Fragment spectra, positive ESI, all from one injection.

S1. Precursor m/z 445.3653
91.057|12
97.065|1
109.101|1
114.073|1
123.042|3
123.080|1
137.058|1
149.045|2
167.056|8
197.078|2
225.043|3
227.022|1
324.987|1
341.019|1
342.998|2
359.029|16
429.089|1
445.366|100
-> Likely siloxane background ion. Retention 691 s.

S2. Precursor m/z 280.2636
81.070|94 [C6H9+]
83.086|48 [C6H11+]
93.070|24 [C7H9+]
95.086|100 [C7H11+]
97.101|42 [C7H13+]
107.086|19 [C8H11+]
109.101|62 [C8H13+]
119.086|20 [C9H11+]
121.101|25 [C9H13+]
123.117|37 [C9H15+]
133.101|37 [C10H13+]
135.117|21 [C10H15+]
147.117|28 [C11H15+]
149.133|18 [C11H17+]
161.132|19
245.227|59 [C18H29+]
263.237|55 [C18H31O+]
280.263|39 [C18H34NO+ (precursor)]
-> Probably FA 18:2 amide, C18H33NO, as [M+H]+. Retention 677 s.

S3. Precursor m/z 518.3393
83.086|5 [C6H11+]
95.086|5 [C7H11+]
97.065|8 [C6H9O+]
99.044|7
109.101|6 [C8H13+]
111.080|4
121.101|3
123.042|9
123.080|9 [C8H11O+]
181.085|4
251.021|4
251.047|54 [C12H12O4P+]
307.110|64 [C16H20O4P+]
363.172|100 [C20H28O4P+]
376.318|34
390.334|23
419.235|40 [C24H36O4P+]
475.296|15 [C28H44O4P+]
-> Tentative composition C30H49NO4P+. Retention 724 s.

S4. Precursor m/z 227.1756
83.086|5 [C6H11+]
100.112|100 [C6H14N+]
209.165|30 [C12H21N2O+]
227.175|44 [C12H23N2O2+ (precursor)]
-> C12H23N2O2+; most likely C12H22N2O2 as [M+H]+. No structure assigned. Retention 817 s.
Possible structures for C12H22N2O2 [M+H]+ (probability): 1,8-diazacyclotetradecane-2,7-dione, O=C1CCCCC(=O)NCCCCCCN1 0.38; other 0.62

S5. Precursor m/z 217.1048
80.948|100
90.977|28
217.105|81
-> Likely inorganic or metal-containing ion. Retention 785 s.

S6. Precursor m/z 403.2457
81.070|13 [C6H9+]
83.086|10 [C6H11+]
95.086|23 [C7H11+]
97.065|16 [C6H9O+]
107.085|8 [C8H11+]
109.101|23 [C8H13+]
121.101|14 [C9H13+]
123.042|17 [C5H8NaO2+]
123.080|11 [C8H11O+]
123.117|12 [C9H15+]
135.117|9 [C10H15+]
137.057|12 [C6H10NaO2+]
197.079|13 [C8H14NaO4+]
245.226|26 [C18H29+]
255.121|16 [C11H20NaO5+]
263.237|35 [C18H31O+]
280.264|93
403.245|100 [C22H36NaO5+ (precursor)]
-> Tentative composition C22H36NaO5+. Retention 662 s.

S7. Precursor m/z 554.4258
83.086|9 [C6H11+]
89.060|12 [C4H9O2+]
95.086|18 [C7H11+]
97.065|15 [C6H9O+]
99.044|13 [C5H7O2+]
107.086|11 [C8H11+]
109.065|9 [C7H9O+]
109.101|27 [C8H13+]
111.080|13 [C7H11O+]
113.059|12 [C6H9O2+]
121.101|10 [C9H13+]
123.080|20 [C8H11O+]
123.117|13 [C9H15+]
133.101|9 [C10H13+]
137.096|9 [C9H13O+]
171.137|9 [C10H19O2+]
255.232|100 [C16H31O2+]
522.377|31
-> Tentatively CCCCCCCCCCCCCC(=O)OCCOCCOCCOCCOCCOCCOCCO or a related isomer (C28H56O9, [M+NH4]+). Retention 665 s.
Possible structures for C28H56O9 [M+NH4]+ (probability): CCCCCCCCCCCCCC(=O)OCCOCCOCCOCCOCCOCCOCCO 0.54; other 0.46

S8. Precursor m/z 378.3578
85.065|9 [C5H9O+]
85.101|17 [C6H13+]
89.060|100
93.070|5 [C7H9+]
95.086|9 [C7H11+]
97.065|30 [C6H9O+]
99.044|28 [C5H7O2+]
101.060|10 [C5H9O2+]
107.070|8 [C4H11O3+]
109.065|8 [C7H9O+]
111.081|12 [C7H11O+]
113.060|14 [C6H9O2+]
115.075|10 [C6H11O2+]
123.080|12 [C8H11O+]
133.086|30
141.091|7 [C8H13O2+]
151.097|85 [C6H15O4+]
361.331|18 [C21H45O4+]
-> Tentatively 2-[2-(2-pentadecoxyethoxy)ethoxy]ethanol, CCCCCCCCCCCCCCCOCCOCCOCCO or a related isomer (C21H44O4, [M+NH4]+). Class: Organooxygen compounds. Retention 698 s.
Possible structures for C21H44O4 [M+NH4]+ (probability): 2-[2-(2-pentadecoxyethoxy)ethoxy]ethanol, CCCCCCCCCCCCCCCOCCOCCOCCO 0.16; other 0.84

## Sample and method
Source given for the study: environmental samples
Mass spectrometer: Q Exactive
Sample metadata: extract: PPL solid-phase extraction, methanol eluate; material: seawater dissolved organic matter extract; setting: dark incubation experiment
Data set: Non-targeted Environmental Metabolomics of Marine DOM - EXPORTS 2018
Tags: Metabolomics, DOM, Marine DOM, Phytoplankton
